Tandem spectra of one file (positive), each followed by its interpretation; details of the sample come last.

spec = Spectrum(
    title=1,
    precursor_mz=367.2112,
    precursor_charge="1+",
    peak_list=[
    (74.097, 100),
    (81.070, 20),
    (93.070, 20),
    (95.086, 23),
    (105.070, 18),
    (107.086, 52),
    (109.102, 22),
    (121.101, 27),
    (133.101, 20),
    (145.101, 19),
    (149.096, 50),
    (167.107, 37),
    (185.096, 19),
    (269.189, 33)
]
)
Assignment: Likely formula C20H30O6 ([M+H]+, ion C20H31O6+). Estimated probability 0.88. tR 359 s.
Peaks:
  185.096 C13H13O+
  167.107 C10H15O2+
  109.102 C8H13+
  107.086 C8H11+
  105.070 C8H9+
  95.086 C7H11+
  93.070 C7H9+
  81.070 C6H9+

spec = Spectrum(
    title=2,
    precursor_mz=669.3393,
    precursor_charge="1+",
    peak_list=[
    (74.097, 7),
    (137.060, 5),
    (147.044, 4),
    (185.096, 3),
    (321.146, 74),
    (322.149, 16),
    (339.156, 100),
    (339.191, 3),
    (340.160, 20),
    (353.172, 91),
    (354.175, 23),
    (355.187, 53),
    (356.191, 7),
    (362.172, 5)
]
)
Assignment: Likely formula C39H50O8 ([M+Na]+, ion C39H50NaO8+). Estimated probability 0.89. tR 360 s.
Peaks:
  353.172 C20H26NaO4+
  339.156 C19H24NaO4+
  321.146 C19H22NaO3+
  147.044 C9H7O2+
  137.060 C8H9O2+

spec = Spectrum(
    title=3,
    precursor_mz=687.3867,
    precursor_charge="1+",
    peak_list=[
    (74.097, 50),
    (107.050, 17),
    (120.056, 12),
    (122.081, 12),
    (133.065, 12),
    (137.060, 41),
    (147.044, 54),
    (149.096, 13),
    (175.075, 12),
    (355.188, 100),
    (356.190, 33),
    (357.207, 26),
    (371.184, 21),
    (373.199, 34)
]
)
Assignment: Best ion formula, uncertain: C40H56NaO8+. This scan alone may not settle the call. Estimated probability 0.84. tR 363 s.
Peaks:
  373.199 C20H30NaO5+
  371.184 C20H28NaO5+
  357.207 C22H29O4+
  355.188 C20H28NaO4+
  175.075 C11H11O2+
  147.044 C9H7O2+
  137.060 C8H9O2+
  133.065 C9H9O+
  107.050 C7H7O+

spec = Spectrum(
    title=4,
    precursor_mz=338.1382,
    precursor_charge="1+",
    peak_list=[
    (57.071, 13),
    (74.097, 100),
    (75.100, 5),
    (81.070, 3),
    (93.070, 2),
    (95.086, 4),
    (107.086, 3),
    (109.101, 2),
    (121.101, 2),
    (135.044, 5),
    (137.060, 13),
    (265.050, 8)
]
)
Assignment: Candidate ion formulas, none certain: C20H20NO4+ (score 0.85, explains 70%). Assuming C20H20NO4+: main product ions: 265.050 C16H9O4+, 137.060 C8H9O2+, 135.044 C8H7O2+, 74.097 C4H12N+, 57.071 C4H9+. tR 363 s.

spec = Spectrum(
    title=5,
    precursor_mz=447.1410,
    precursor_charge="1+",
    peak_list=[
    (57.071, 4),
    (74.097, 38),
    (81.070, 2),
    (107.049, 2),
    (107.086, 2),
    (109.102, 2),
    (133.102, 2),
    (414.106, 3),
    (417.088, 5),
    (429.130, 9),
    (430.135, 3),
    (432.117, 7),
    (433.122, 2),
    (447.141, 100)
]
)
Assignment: Candidate ion formulas, none certain: C22H27N2O4S2+ (score 0.10, explains 77%). Precursor loses H2O to 429.130. Low-mass fragments fit 109.102 C8H13+, 107.086 C8H11+, 81.070 C6H9+, 74.097 C4H12N+. tR 363 s.

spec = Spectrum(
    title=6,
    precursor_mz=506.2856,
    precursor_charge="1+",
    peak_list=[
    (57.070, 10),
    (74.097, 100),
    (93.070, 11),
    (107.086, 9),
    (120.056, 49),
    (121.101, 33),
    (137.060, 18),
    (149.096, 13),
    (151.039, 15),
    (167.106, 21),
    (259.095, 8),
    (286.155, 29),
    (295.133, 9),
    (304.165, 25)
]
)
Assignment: Low-mass fragments fit 120.056 C6H6N3+, 107.086 C8H11+, 93.070 C7H9+, 74.097 C4H12N+. tR 363 s.

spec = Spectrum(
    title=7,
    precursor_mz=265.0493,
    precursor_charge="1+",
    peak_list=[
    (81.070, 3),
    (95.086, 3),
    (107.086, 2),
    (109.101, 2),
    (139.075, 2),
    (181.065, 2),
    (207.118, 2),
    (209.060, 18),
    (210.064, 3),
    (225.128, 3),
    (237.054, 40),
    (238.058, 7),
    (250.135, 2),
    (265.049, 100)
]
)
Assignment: Likely formula C16H8O4 ([M+H]+, ion C16H9O4+). Estimated probability 0.83. tR 364 s.
Peaks:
  265.049 C16H9O4+ precursor
  237.054 C15H9O3+ (loss of CO)
  209.060 C14H9O2+ (loss of C2O2)
  181.065 C13H9O+ (loss of C3O3)

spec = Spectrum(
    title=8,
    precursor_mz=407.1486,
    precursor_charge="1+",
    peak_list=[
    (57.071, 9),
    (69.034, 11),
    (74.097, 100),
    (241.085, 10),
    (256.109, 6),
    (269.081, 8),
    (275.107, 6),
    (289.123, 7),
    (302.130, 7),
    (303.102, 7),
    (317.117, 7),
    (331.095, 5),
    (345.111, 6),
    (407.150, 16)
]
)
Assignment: Likely metal adduct ion. Estimated probability 0.55. tR 364 s.

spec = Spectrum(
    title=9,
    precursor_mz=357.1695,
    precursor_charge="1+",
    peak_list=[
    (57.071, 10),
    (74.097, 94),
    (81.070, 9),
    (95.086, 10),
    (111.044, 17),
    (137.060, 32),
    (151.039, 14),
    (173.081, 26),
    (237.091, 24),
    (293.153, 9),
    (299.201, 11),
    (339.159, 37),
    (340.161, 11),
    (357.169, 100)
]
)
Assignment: Best ion formula, uncertain: C21H25O5+. Estimated probability 0.65. tR 366 s.
Peaks:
  357.169 C21H25O5+ precursor
  339.159 C21H23O4+ (loss of H2O)
  237.091 C16H13O2+
  173.081 C8H13O4+
  151.039 C8H7O3+
  137.060 C8H9O2+
  111.044 C6H7O2+
  95.086 C7H11+
  81.070 C6H9+
  57.071 C4H9+

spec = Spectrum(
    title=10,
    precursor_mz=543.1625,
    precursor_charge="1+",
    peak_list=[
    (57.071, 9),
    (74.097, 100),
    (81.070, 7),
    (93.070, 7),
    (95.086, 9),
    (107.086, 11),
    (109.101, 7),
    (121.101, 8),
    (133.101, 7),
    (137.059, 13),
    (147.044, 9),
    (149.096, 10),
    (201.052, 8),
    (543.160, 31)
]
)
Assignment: The ion is C29H28NaO9+. This ion alone may not settle the call. Some main peaks are unassigned, so the spectrum may be mixed. tR 367 s.

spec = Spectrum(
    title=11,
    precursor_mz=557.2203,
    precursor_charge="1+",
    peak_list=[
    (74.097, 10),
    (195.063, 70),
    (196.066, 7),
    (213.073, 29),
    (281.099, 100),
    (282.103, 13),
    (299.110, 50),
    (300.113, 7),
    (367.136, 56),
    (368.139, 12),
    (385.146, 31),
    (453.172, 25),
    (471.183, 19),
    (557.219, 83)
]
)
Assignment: [M+Na]+ of C24H38O13, probably CC(O)CC(=O)OC(C)CC(=O)OC(C)CC(=O)OC(C)CC(=O)OC(C)CC(=O)OC(C)CC(=O)O. Class: Carboxylic acids and derivatives. Estimated probability 0.78. tR 368 s.
Candidates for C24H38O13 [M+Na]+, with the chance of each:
  CC(O)CC(=O)OC(C)CC(=O)OC(C)CC(=O)OC(C)CC(=O)OC(C)CC(=O)OC(C)CC(=O)O: 0.78
  not listed: 0.22
Peaks:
  557.219 C24H38NaO13+ precursor
  367.136 C16H24NaO8+
  299.110 C12H20NaO7+
  281.099 C12H18NaO6+
  213.073 C8H14NaO5+
  195.063 C8H12NaO4+

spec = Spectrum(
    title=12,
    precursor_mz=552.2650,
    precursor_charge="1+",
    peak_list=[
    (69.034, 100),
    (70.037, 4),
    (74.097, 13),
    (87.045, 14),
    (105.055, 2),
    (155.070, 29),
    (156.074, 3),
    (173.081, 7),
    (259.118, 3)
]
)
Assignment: [M+NH4]+ of C24H38O13, probably CC(O)CC(=O)OC(C)CC(=O)OC(C)CC(=O)OC(C)CC(=O)OC(C)CC(=O)OC(C)CC(=O)O. Class: Carboxylic acids and derivatives. Estimated probability 0.78. tR 368 s.
Candidates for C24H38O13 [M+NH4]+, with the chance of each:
  CC(O)CC(=O)OC(C)CC(=O)OC(C)CC(=O)OC(C)CC(=O)OC(C)CC(=O)OC(C)CC(=O)O: 0.78
  not listed: 0.22
Peaks:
  173.081 C8H13O4+
  155.070 C8H11O3+
  87.045 C4H7O2+
  69.034 C4H5O+

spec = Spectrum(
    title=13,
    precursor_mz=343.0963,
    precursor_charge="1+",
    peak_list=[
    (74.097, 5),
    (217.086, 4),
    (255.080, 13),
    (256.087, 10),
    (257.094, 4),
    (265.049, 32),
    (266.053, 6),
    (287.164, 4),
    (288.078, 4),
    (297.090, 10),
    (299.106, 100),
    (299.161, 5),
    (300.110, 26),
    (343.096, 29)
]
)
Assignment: Candidate ion formulas, none certain: C14H19N2O6S+ (score 0.15, explains 64%). Precursor loses CO2 to 299.106, C6H6 to 265.049. tR 368 s.

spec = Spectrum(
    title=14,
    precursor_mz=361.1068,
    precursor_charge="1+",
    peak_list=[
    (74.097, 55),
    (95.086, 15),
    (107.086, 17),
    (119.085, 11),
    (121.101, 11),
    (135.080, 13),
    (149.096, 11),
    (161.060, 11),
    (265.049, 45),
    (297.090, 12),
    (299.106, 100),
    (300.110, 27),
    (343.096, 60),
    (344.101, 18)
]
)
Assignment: Precursor loses H2O to 343.096. Low-mass fragments fit 135.080 C9H11O+, 119.085 C9H11+, 107.086 C8H11+, 95.086 C7H11+, 74.097 C4H12N+. tR 369 s.

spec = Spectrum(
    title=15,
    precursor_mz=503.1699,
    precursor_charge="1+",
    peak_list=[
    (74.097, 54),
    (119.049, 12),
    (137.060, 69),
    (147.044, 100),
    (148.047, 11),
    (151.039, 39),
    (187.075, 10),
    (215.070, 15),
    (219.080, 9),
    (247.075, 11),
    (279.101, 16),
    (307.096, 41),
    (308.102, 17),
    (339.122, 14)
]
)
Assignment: Likely formula C29H26O8 ([M+H]+, ion C29H27O8+). Estimated probability 0.89. tR 370 s.
Candidates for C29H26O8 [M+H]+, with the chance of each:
  COc1cc(C2Oc3c(OC)cc(C=CC=O)cc3C2COC(=O)C=Cc2ccc(O)cc2)ccc1O: 0.47
  not listed: 0.53
Peaks:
  339.122 C20H19O5+
  307.096 C19H15O4+
  279.101 C18H15O3+
  219.080 C16H11O+
  215.070 C13H11O3+
  187.075 C12H11O2+
  151.039 C8H7O3+
  147.044 C9H7O2+
  137.060 C8H9O2+
  119.049 C8H7O+

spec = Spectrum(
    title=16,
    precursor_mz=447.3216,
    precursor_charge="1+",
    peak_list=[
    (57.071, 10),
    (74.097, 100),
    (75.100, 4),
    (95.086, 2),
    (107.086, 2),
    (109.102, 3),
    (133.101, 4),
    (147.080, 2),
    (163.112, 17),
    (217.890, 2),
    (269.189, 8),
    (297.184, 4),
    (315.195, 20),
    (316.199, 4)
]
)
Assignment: Candidate ion formulas, none certain: C26H43N2O4+ (score 0.46, explains 57%). Low-mass fragments fit 163.112 C11H15O+, 74.097 C4H12N+. tR 371 s.

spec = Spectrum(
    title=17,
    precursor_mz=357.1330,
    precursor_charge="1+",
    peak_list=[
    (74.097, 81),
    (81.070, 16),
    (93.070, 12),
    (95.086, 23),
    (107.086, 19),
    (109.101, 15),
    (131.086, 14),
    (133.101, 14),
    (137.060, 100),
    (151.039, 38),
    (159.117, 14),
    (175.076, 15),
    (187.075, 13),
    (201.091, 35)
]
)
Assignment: Likely formula C20H20O6 ([M+H]+, ion C20H21O6+). Estimated probability 0.70. tR 371 s.
Candidates, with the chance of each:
  Pluviatilol, COc1cc(C2OCC3C(c4ccc5c(c4)OCO5)OCC23)ccc1O as [M+H]+: 0.24
  6-hydroxypinoresinol, COc1cc(C2OCC3C2COC3(O)c2ccc(O)c(OC)c2)ccc1O as [M+H-H2O]+: 0.09
  not listed: 0.67
Peaks:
  201.091 C13H13O2+
  187.075 C12H11O2+
  175.076 C11H11O2+
  151.039 C8H7O3+
  137.060 C8H9O2+
  109.101 C8H13+
  107.086 C8H11+
  95.086 C7H11+
  93.070 C7H9+
  81.070 C6H9+

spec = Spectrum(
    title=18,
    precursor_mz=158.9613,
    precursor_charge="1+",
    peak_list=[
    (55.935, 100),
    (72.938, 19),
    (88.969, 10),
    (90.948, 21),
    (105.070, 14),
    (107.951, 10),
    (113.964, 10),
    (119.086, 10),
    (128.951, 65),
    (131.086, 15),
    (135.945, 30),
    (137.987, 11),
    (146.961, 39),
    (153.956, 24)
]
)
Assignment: Likely inorganic or metal-containing ion. Estimated probability 0.80. tR 372 s.

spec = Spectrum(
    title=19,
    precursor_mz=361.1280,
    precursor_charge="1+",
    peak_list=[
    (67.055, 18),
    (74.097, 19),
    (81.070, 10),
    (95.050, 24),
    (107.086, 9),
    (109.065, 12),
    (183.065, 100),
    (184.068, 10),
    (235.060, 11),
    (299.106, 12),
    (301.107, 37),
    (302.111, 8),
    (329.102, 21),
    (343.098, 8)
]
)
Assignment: Likely formula C19H20O7 ([M+H]+, ion C19H21O7+). Estimated probability 0.77. tR 372 s.
Peaks:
  329.102 C18H17O6+ (loss of CH4O)
  301.107 C17H17O5+ (loss of C2H4O2)
  235.060 C12H11O5+
  183.065 C9H11O4+
  109.065 C7H9O+
  107.086 C8H11+
  95.050 C6H7O+
  81.070 C6H9+
  67.055 C5H7+

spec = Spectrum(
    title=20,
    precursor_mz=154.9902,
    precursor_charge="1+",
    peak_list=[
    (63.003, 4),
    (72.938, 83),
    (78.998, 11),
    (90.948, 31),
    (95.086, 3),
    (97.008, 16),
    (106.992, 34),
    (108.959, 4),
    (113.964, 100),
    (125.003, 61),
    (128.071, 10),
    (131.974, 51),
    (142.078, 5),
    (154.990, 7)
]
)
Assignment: Probably not a sample metabolite as such: iron adduct ion, FeC4H7N2O+. Estimated probability 0.90. tR 373 s.

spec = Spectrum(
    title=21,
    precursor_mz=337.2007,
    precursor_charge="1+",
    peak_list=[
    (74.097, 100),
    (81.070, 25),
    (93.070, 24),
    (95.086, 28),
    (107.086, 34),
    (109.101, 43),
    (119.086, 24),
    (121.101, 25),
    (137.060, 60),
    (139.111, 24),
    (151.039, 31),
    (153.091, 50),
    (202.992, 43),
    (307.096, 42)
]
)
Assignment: Best ion formula, uncertain: C19H29O5+. Estimated probability 0.65. tR 373 s.
Peaks:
  153.091 C9H13O2+
  151.039 C8H7O3+
  139.111 C9H15O+
  137.060 C8H9O2+
  119.086 C9H11+
  109.101 C8H13+
  107.086 C8H11+
  95.086 C7H11+
  93.070 C7H9+
  81.070 C6H9+

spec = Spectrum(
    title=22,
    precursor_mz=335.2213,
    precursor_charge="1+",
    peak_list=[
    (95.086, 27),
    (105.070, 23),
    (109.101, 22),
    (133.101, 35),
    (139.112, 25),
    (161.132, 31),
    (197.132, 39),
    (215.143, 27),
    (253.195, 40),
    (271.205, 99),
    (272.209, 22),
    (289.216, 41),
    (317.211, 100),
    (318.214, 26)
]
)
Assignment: Likely formula C20H30O4 ([M+H]+, ion C20H31O4+). Class: Prenol lipids. Estimated probability 0.95. tR 375 s.
Candidates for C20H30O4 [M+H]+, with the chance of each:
  C=CC1(C)CC(O)C2(CCC3C(C)(C(=O)O)CCCC3(C)C2=O)C1: 0.09
  8alpha-8-Hydroxy-12-oxo-13-abieten-18-oic acid, CC(C)C1=CC2(O)CCC3C(C)(C(=O)O)CCCC3(C)C2CC1=O: 0.07
  not listed: 0.84
Peaks:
  271.205 C19H27O+ (loss of CH2O2 + H2O)
  253.195 C19H25+ (loss of CH6O4)
  215.143 C15H19O+
  161.132 C12H17+
  139.112 C9H15O+
  109.101 C8H13+
  105.070 C8H9+
  95.086 C7H11+

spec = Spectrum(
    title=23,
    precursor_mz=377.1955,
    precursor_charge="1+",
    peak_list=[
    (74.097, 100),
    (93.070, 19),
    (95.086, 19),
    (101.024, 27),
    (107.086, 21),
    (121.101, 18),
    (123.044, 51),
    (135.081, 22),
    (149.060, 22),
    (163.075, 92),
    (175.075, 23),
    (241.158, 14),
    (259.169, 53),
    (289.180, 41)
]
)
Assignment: Likely formula C21H28O6 ([M+H]+, ion C21H29O6+). Estimated probability 1.00. tR 375 s.
Candidates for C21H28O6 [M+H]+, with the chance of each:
  CC1(COC(=O)CCC(=O)O)CCCC2(C)C3CCC(=O)C=C3C(=O)CC12: 0.21
  not listed: 0.79
Peaks:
  289.180 C18H25O3+ (loss of C3H4O3)
  259.169 C17H23O2+
  241.158 C17H21O+
  175.075 C11H11O2+
  163.075 C10H11O2+
  149.060 C9H9O2+
  135.081 C9H11O+
  123.044 C7H7O2+
  107.086 C8H11+
  101.024 C4H5O3+
  95.086 C7H11+
  93.070 C7H9+

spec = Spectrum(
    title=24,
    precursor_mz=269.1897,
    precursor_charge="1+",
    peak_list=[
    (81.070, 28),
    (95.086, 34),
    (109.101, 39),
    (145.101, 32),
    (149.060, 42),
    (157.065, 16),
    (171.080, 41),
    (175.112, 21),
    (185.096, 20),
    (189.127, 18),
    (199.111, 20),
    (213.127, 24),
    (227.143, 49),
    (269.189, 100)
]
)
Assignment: Best ion formula, uncertain: C19H25O+. Estimated probability 0.65. tR 375 s.
Peaks:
  269.189 C19H25O+ precursor
  227.143 C16H19O+ (loss of C3H6)
  213.127 C15H17O+ (loss of C4H8)
  199.111 C14H15O+ (loss of C5H10)
  189.127 C13H17O+ (loss of C6H8)
  185.096 C13H13O+ (loss of C6H12)
  175.112 C12H15O+ (loss of C7H10)
  171.080 C12H11O+ (loss of C7H14)
  157.065 C11H9O+
  109.101 C8H13+
  95.086 C7H11+
  81.070 C6H9+

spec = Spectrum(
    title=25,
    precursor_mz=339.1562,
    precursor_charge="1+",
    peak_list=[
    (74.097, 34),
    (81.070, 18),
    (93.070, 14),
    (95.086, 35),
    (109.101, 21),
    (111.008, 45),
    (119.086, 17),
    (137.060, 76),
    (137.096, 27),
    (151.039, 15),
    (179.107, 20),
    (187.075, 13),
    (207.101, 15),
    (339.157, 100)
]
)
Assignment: Likely formula C19H24O4 ([M+Na]+, ion C19H24NaO4+). Estimated probability 0.74. tR 375 s.
Peaks:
  339.157 C19H24NaO4+ precursor
  187.075 C12H11O2+
  179.107 C11H15O2+
  151.039 C8H7O3+
  137.096 C9H13O+
  137.060 C8H9O2+
  119.086 C9H11+
  111.008 C5H3O3+
  109.101 C8H13+
  95.086 C7H11+
  93.070 C7H9+
  81.070 C6H9+

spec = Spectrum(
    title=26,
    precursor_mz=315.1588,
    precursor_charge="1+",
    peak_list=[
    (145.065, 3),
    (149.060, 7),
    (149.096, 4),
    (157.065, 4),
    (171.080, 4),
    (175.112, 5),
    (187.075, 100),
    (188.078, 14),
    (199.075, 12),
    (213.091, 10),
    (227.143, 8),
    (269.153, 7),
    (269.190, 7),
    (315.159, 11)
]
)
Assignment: [M+H]+ of C19H22O4; best candidate, uncertain: CC(=O)c1ccc2c(c1)C(=O)CC1C(C)(C(=O)O)CCCC21C. Class: Prenol lipids. Estimated probability 0.59. tR 376 s.
Candidates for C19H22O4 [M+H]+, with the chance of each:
  CC(=O)c1ccc2c(c1)C(=O)CC1C(C)(C(=O)O)CCCC21C: 0.59
  not listed: 0.41
Peaks:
  315.159 C19H23O4+ precursor
  269.153 C18H21O2+ (loss of CH2O2)
  227.143 C16H19O+ (loss of C3H4O3)
  213.091 C14H13O2+
  199.075 C13H11O2+
  187.075 C12H11O2+
  175.112 C12H15O+
  171.080 C12H11O+
  157.065 C11H9O+
  149.060 C9H9O2+

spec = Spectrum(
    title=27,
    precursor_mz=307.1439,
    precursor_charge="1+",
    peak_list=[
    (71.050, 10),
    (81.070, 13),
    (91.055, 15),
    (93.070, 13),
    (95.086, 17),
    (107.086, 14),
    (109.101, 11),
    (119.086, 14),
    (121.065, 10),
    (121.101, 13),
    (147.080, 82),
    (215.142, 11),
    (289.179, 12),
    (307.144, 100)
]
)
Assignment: Candidate ion formulas, none certain: C19H19N2O2+ (score 0.64, explains 78%). If right, neutral C19H18N2O2, [M+H]+. Assuming C19H19N2O2+: main product ions: 121.065 C8H9O+, 119.086 C9H11+, 109.101 C8H13+, 107.086 C8H11+, 95.086 C7H11+, 93.070 C7H9+, 91.055 C7H7+, 81.070 C6H9+, 71.050 C4H7O+. tR 376 s.

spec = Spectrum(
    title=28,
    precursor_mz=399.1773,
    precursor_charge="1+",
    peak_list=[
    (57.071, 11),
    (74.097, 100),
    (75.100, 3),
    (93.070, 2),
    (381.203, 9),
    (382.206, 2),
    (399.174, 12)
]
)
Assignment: Best ion formula, uncertain: C21H28NaO6+. This scan alone may not settle the call. Some main peaks are unassigned, so the spectrum may be mixed. tR 376 s.

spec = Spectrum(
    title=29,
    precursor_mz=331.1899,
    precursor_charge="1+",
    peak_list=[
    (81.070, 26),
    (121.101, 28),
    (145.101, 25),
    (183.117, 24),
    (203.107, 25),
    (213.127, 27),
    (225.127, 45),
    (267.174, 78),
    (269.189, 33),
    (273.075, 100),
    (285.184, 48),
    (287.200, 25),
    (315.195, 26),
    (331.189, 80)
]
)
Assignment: The ion is C20H27O4+. Estimated probability 0.99. tR 377 s.
Candidates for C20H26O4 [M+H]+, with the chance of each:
  CC(C)C1=CC2(O)CCC3C4(C)CCCC3(C(=O)OC4)C2=CC1=O: 0.07
  15-Hydroxy-7-oxodehydroabietic acid, CC(C)(O)c1ccc2c(c1)C(=O)CC1C(C)(C(=O)O)CCCC21C: 0.04
  not listed: 0.89
Peaks:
  331.189 C20H27O4+ precursor
  225.127 C16H17O+
  213.127 C15H17O+
  203.107 C13H15O2+
  183.117 C14H15+
  81.070 C6H9+

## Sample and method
Source given for the study: environmental samples
Acquired on: Q Exactive HF
Preparation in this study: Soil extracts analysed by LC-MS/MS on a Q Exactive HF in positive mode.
Setting: forest
Method: positive mode LC-MS/MS, Q Exactive HF
Material: forest soil
Project: Tuebingen Forest Soil Meta-Metabolome
Keywords: Soil, Meta-Metabolome
